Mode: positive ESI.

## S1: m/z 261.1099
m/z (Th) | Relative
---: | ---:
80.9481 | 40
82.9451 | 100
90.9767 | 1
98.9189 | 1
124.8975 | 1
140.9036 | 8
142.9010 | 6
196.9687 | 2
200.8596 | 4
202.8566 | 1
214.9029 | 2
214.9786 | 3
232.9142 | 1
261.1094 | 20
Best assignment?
Tentative composition C13H18NaO4+. This ion alone may not settle the call. Much of the strong signal is not assigned to this ion. Retention 0.6 min.

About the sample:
Source given for the study: environmental samples
Acquired on: Q Exactive
Preparation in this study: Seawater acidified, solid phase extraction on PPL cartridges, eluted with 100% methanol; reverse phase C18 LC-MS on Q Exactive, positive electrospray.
Extract: solid phase extraction (PPL), methanol
Method: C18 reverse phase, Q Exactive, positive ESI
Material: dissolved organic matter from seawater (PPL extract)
Title: Lab ETNP 2017 and 2018
Repository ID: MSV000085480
